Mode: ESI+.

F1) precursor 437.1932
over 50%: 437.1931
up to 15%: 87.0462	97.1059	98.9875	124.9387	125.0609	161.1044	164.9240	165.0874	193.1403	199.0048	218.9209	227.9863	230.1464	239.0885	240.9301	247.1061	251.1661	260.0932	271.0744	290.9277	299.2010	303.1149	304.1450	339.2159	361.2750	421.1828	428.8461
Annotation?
Ion formula probably C24H30NaO6+. This scan alone may not settle the call. Retention time: 369 s.

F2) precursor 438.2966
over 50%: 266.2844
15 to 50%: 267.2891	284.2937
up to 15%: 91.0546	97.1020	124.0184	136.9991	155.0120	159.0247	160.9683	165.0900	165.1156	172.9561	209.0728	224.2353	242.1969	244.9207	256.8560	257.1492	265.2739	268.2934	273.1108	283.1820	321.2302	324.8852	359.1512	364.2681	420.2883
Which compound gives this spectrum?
Neutral losses: H2O to 420.2883. Main product ions: 420.2883 C21H43NO5P+, 284.2937 C18H38NO+, 266.2844 C18H36N+, 165.0900 C10H13O2+. A weak lead: LPE O-16:1, C21H44NO6P, [M+H]+. (p = 0.57). Retention time: 416 s.

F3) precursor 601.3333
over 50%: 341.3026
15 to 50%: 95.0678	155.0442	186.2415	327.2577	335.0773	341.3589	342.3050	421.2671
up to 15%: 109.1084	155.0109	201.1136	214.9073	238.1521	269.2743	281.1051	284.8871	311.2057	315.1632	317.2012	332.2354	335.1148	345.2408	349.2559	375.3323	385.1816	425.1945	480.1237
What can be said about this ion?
Composition C27H54O12P+; not identified further. This scan alone may not settle the call. Retention time: 439 s.

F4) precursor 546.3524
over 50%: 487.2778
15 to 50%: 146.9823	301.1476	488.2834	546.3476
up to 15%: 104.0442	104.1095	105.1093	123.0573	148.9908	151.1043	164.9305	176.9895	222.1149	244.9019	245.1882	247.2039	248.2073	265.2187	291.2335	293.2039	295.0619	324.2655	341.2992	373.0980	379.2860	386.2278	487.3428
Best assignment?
Neutral losses: C3H9N to 487.2778. Fragments: 487.2778 C23H45NaO7P+, 379.2860 C23H39O4+, 324.2655 C16H39NO3P+, 291.2335 C19H31O2+, 247.2039 C15H28NaO+, 146.9823 C2H5NaO4P+. A weak lead: LPC 18:0 or its isomer PC O-18:0, C26H54NO7P, [M+Na]+. (p = 0.52). Retention time: 449 s.

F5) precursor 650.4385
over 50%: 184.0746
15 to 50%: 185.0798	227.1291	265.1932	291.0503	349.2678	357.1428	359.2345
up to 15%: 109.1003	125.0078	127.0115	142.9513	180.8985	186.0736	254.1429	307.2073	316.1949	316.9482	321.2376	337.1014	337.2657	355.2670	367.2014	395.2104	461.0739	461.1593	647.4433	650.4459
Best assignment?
A weak lead: PC 25:1;O, C33H64NO9P, [M+H]+. Retention time: 475 s.

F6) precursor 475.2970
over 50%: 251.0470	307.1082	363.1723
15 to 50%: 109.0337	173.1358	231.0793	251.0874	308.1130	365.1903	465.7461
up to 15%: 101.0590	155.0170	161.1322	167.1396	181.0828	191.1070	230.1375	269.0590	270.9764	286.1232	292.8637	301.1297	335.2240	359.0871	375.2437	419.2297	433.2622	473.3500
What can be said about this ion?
Main product ions: 363.1723 C20H28O4P+, 307.1082 C16H20O4P+, 251.0470 C12H12O4P+, 161.1322 C12H17+. C28H44O4P+; most likely C28H43O4P as [M+H]+. No structure assigned. Retention time: 521 s.

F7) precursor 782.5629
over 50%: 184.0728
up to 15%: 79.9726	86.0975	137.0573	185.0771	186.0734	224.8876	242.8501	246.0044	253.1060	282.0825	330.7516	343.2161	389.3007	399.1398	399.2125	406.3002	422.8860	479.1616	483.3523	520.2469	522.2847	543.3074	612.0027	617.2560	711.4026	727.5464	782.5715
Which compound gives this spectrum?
A weak lead: PC 36:4, C44H80NO8P, [M+H]+. This scan alone may not settle the call. (p = 0.64). Retention time: 533 s.

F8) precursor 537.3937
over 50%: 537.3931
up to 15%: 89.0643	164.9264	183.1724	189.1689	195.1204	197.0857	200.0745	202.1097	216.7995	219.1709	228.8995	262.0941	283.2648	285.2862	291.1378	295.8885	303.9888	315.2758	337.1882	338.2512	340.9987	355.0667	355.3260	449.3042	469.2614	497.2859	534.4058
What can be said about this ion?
Ion formula probably C35H53O4+. This scan alone may not settle the call. Retention time: 542 s.

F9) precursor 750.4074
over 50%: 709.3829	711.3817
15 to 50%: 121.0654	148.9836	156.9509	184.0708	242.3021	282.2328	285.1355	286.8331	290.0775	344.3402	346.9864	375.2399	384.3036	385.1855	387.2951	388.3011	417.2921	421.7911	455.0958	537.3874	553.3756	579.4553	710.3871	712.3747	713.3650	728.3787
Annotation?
By mass alone: 121.0654 C8H9O+. Retention time: 547 s.

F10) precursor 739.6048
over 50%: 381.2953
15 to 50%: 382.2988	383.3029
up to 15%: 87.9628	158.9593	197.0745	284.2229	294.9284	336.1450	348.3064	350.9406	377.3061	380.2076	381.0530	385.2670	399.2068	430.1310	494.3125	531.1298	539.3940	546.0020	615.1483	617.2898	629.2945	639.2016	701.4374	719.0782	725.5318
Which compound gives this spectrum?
Composition C42H84NaO8+; not identified further. This scan alone may not settle the call. (p = 0.94). Retention time: 558 s.

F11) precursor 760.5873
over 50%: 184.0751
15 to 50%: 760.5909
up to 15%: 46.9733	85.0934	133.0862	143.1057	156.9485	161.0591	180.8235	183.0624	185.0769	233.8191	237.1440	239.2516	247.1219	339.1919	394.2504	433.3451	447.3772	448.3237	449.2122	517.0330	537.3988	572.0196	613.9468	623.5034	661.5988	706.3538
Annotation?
Fragments: 433.3451 C24H50O4P+, 394.2504 C22H37NO3P+, 339.1919 C15H32O6P+, 184.0751 C12H10NO+, 161.0591 C10H9O2+, 143.1057 C8H15O2+. Probably PC 34:1, C42H82NO8P, as [M+H]+. (p = 0.74). Retention time: 560 s.

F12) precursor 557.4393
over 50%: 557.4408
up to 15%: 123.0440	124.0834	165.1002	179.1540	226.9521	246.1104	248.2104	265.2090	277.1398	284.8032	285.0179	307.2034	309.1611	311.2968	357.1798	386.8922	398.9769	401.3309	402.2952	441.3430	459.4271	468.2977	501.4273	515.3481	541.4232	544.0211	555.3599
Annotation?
Ion formula probably C30H62NaO7+. Another ion of the same compound would help confirm this. Retention time: 612 s.

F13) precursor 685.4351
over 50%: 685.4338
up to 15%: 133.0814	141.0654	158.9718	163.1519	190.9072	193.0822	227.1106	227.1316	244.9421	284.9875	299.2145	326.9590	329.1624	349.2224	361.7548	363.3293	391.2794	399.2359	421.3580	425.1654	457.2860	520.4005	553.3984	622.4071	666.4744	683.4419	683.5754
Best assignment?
Ion formula probably C42H63NaO4P+. Another ion of the same compound would help confirm this. Retention time: 615 s.

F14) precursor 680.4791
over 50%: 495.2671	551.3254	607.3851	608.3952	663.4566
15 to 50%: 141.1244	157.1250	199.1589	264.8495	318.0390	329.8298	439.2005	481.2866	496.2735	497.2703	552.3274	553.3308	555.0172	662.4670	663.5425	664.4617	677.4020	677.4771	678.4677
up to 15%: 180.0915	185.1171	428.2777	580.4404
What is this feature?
Neutral losses: H2O to 662.4670. Assigned ions: 663.4566 C42H64O4P+, 662.4670 C42H65NO3P+, 551.3254 C34H48O4P+, 495.2671 C30H40O4P+, 481.2866 C30H42O3P+. Ion formula probably C42H67NO4P+. Retention time: 618 s.

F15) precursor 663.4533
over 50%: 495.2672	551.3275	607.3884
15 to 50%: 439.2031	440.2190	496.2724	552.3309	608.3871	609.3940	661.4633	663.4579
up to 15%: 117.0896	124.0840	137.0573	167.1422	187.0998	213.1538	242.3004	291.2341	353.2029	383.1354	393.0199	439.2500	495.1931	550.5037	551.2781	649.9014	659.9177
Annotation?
Fragments: 607.3884 C38H56O4P+, 551.3275 C34H48O4P+, 495.2672 C30H40O4P+. [M+H]+ of C42H63O4P; probably Tris(2,4-di-tert-butylphenyl)phosphate, CC(C)(C)c1ccc(OP(=O)(Oc2ccc(C(C)(C)C)cc2C(C)(C)C)Oc2ccc(C(C)(C)C)cc2C(C)(C)C)c(C(C)(C)C)c1 or a near isomer. (p = 0.74). Retention time: 621 s.
Possible structures for C42H63O4P [M+H]+ (probability): Tris(2,4-di-tert-butylphenyl)phosphate, CC(C)(C)c1ccc(OP(=O)(Oc2ccc(C(C)(C)C)cc2C(C)(C)C)Oc2ccc(C(C)(C)C)cc2C(C)(C)C)c(C(C)(C)C)c1, p=43%; other, p=57%

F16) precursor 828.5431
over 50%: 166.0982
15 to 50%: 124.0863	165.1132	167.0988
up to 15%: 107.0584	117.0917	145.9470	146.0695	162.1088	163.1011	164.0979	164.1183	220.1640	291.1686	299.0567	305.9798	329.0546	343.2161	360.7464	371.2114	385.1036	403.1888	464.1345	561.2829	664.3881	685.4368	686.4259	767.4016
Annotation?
By mass alone: 124.0863 C6H10N3+, 117.0917 C6H13O2+. Retention time: 625 s.

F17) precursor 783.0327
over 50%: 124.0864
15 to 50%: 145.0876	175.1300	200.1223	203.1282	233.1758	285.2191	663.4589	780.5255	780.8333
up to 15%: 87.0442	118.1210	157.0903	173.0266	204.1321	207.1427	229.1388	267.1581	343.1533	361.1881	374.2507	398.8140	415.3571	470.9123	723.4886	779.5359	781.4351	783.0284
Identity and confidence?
By mass alone: 124.0864 C6H10N3+, 87.0442 C4H7O2+. Retention time: 637 s.

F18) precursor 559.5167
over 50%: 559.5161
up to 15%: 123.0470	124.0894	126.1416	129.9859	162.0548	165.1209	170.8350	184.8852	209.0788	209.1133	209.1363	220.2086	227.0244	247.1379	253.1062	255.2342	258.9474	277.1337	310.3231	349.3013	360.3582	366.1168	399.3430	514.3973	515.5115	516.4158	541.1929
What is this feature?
Ion formula probably C34H68N2NaO2+. Another ion of the same compound would help confirm this. Retention time: 651 s.

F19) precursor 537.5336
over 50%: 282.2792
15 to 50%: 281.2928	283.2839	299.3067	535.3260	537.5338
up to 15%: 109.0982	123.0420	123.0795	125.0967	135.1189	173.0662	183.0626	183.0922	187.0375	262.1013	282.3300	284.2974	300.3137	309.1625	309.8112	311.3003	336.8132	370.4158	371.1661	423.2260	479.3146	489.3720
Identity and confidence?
Peaks explained: 299.3067 C18H39N2O+, 282.2792 C18H36NO+, 125.0967 C8H13O+, 123.0795 C8H11O+. Ion formula probably C34H69N2O2+. (p = 0.81). Retention time: 651 s.
Possible structures for C34H68N2O2 [M+H]+ (probability): N-[2-(hexadecanoylamino)ethyl]hexadecanamide, CCCCCCCCCCCCCCCC(=O)NCCNC(=O)CCCCCCCCCCCCCCC, p=27%; 2-hexyl-N-[2-(2-hexyldecanoylamino)ethyl]decanamide, CCCCCCCCC(CCCCCC)C(=O)NCCNC(=O)C(CCCCCC)CCCCCCCC, p=5%; other, p=68%

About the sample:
Organism or sample type: Mus musculus
Instrument: maXis
Run details: method: extraction ethanol-water (9:1); C18 positive ESI; health: healthy; extract: ethanol-water (9:1); genotype: germ free; sex: female
Study: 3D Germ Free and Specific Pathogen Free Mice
Keywords: mouse
Accession: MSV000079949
